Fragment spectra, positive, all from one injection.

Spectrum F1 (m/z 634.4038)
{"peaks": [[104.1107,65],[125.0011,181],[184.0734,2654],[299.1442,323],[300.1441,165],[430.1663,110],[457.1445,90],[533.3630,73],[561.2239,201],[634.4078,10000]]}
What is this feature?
Tentatively the lipid PC 24:2;O (C32H60NO9P, [M+H]+). Retention time: 1.9 min.
Annotated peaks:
  634.4078: C32H61NO9P+ precursor
  300.1441: C14H22NO6+
  299.1442: C22H19O+
  184.0734: C5H15NO4P+

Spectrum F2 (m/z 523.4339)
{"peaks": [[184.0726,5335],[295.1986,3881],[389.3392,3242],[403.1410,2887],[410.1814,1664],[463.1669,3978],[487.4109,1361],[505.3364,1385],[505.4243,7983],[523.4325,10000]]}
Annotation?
Mass differences fit H2O to 505.4243. Formula: undetermined. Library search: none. Retention time: 2.2 min.

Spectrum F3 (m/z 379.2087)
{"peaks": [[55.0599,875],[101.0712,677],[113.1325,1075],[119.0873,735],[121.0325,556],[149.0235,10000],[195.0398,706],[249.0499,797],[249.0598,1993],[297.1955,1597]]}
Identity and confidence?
Ion C21H31O6+, likely [M+H]+ of C21H30O6; structure open. Likely class: Benzene and substituted derivatives. A better scan would help confirm this. Retention time: 2.3 min.
Annotated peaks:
  149.0235: C8H5O3+
  113.1325: C8H17+

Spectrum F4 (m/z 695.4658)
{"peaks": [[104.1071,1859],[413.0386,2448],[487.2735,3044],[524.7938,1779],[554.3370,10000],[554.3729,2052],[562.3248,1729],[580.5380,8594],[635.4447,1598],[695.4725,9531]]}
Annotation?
Mass differences fit C2H4O2 to 635.4447. Low-mass fragments fit 104.1071 C5H14NO+. Often a marker: 104.1071 (choline); isomers are possible. Formula: undetermined. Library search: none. Retention time: 2.5 min.

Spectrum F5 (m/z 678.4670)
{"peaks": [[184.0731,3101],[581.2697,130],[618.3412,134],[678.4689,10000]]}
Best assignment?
Tentatively the lipid PC 27:1;O (C35H68NO9P, [M+H]+). A better scan would help confirm this. Retention time: 2.9 min.
Annotated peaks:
  678.4689: C35H69NO9P+ precursor
  184.0731: C5H15NO4P+

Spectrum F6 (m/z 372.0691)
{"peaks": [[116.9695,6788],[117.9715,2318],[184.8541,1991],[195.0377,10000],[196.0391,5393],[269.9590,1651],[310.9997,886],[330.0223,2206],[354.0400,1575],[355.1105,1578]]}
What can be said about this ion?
Mass differences fit C3H6 to 330.0223, C6H8O6 to 196.0391. Formula: undetermined. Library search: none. Retention time: 2.9 min.

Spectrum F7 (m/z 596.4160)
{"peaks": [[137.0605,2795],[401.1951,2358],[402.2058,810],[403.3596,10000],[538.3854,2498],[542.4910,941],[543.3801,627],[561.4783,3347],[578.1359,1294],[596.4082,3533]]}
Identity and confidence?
Ion C33H58NO8+, likely [M+NH4]+ of C33H54O8; structure open. A better scan would help confirm this. Retention time: 2.9 min.
Annotated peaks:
  538.3854: C31H54O7+•
  403.3596: C27H47O2+
  137.0605: C8H9O2+

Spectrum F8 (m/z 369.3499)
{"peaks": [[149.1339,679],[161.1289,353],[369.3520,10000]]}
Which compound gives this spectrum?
Ion formula C27H45+; adduct and structure open. A better scan would help confirm this. Retention time: 3.0 min.

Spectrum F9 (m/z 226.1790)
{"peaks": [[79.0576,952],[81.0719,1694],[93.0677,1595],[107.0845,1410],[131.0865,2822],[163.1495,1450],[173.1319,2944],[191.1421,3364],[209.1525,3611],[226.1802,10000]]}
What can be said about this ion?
Ion formula C13H24NO2+; adduct and structure open. A better scan would help confirm this. Retention time: 3.3 min.
Annotated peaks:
  226.1802: C13H24NO2+ precursor
  209.1525: C13H21O2+ (NH3 lost)
  191.1421: C13H19O+ (H2O + NH3 lost)
  173.1319: C13H17+ (2 H2O + NH3 lost)
  131.0865: C10H11+ (C3H13NO2 lost)

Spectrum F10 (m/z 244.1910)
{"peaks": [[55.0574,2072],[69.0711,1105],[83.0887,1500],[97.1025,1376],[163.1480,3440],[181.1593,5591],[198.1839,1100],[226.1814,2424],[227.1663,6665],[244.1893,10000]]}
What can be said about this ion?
Ion formula C13H26NO3+; adduct and structure open. This ion alone may not settle the call. Retention time: 3.3 min.

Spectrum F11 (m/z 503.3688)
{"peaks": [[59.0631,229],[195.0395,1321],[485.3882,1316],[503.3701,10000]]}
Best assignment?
Ion formula C29H52NaO5+; adduct and structure open. This ion alone may not settle the call. Retention time: 3.4 min.

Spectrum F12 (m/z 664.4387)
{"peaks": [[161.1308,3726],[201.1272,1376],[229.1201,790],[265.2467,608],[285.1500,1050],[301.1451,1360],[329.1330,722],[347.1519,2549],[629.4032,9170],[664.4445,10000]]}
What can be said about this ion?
Best ion formula, uncertain: C37H62NO9+. Retention time: 3.6 min.
Annotated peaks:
  664.4445: C37H62NO9+ precursor
  629.4032: C37H57O8+ (H2O + NH3 lost)
  347.1519: C22H21NO3+•
  329.1330: C26H17+
  301.1451: C18H21O4+
  285.1500: C18H21O3+
  201.1272: C14H17O+

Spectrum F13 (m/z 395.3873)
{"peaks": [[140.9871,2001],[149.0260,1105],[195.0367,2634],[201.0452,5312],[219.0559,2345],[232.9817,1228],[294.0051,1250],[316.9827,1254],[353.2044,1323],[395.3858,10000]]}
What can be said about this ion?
Formula: undetermined. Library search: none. Retention time: 3.8 min.

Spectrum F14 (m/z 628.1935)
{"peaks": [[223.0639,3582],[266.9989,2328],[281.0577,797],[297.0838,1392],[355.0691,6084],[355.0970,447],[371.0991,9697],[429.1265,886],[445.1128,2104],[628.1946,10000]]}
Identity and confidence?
Reads as siloxane background ion. Retention time: 3.9 min.

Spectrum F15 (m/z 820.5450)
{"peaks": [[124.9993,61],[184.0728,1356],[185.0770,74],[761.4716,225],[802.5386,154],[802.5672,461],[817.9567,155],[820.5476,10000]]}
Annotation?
Likely the lipid PC 38:7;O (C46H78NO9P, [M+H]+). Retention time: 4.4 min.
Annotated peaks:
  820.5476: C46H79NO9P+ precursor
  802.5386: C46H77NO8P+ (H2O lost)
  761.4716: C43H70O9P+ (C3H9N lost)
  184.0728: C5H15NO4P+
  124.9993: C2H6O4P+

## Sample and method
Species named by the depositors: Homo sapiens/Rattus norvegicus
Study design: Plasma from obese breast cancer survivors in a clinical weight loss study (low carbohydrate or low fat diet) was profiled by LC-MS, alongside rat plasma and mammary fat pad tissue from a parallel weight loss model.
Method: QTOF positive mode
Data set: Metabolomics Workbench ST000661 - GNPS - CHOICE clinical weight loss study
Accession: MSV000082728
